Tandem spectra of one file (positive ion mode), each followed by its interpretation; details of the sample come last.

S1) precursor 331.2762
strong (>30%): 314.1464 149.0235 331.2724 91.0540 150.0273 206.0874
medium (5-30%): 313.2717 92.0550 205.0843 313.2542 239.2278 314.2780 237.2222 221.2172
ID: Low-mass fragments fit 91.0540 C7H7+. Often a marker: 91.0540 (benzyl or tropylium); isomers are possible. RT 1.9 min.

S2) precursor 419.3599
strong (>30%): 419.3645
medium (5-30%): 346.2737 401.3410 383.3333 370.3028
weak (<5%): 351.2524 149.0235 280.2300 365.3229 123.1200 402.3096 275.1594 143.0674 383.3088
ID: No confident match or formula. RT 1.9 min.

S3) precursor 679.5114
strong (>30%): 351.2505 [C19H36NaO4+]
medium (5-30%): 679.5073 [C38H72NaO8+ precursor]
ID: Likely the lipid MG 16:1 (C19H36O4, [2M+Na]+). This ion alone may not settle the call. (p = 0.74). RT 1.9 min.

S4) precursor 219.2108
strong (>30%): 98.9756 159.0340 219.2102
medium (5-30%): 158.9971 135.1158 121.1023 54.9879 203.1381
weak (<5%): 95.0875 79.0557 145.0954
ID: The ion is C16H27+. This ion alone may not settle the call. Much of the strong signal is not assigned to this ion. RT 1.9 min.

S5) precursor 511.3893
strong (>30%): 184.0730 [C5H15NO4P+] 493.3500
medium (5-30%): 185.0758 104.1074 [C5H14NO+] 328.2927 105.1100 124.9992 [C2H6O4P+]
weak (<5%): 509.7325 86.0973
ID: C25H56N2O6P+; most likely C25H52NO6P as [M+NH4]+. No structure assigned. Likely class: Glycerophospholipids. (p = 0.75). RT 2.0 min.

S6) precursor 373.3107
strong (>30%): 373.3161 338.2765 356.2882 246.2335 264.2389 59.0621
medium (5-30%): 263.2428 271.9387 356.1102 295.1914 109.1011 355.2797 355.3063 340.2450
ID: Low-mass fragments fit 109.1011 C8H13+. RT 2.3 min.

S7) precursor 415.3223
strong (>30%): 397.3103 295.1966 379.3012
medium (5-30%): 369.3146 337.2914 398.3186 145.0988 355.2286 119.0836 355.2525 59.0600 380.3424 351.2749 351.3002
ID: Neutral losses: H2O to 397.3103, 2 H2O to 379.3012. Low-mass fragments fit 59.0600 C2H7N2+. RT 2.4 min.

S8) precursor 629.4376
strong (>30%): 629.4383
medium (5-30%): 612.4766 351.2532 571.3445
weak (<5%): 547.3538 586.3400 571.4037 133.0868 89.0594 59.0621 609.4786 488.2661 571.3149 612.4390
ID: Low-mass fragments fit 133.0868 C6H13O3+, 89.0594 C4H9O2+. Often a marker: 133.0868 (polyethylene glycol unit), 89.0594 (polyethylene glycol unit); isomers are possible. RT 2.4 min.

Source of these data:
Sample origin: Mus musculus
Study design: Macrophages from wild type and RAGE knockout mice were left untreated or exposed to BSA control, palmitate plus oleate, or conditioned media from adipocytes treated with BSA or palmitate plus oleate. The study examines how fatty acids and genotype affect macrophage lipid levels, with 4 replicates per group.
Genotype: wild type
Method: QTOF positive mode
Material: macrophages
Treatment: adipocyte conditioned medium, palmitate + oleate
Data set: Metabolomics Workbench ST000684 - GNPS - Effect of fatty acids on macrophage (wild type versus knockout) lipid levels
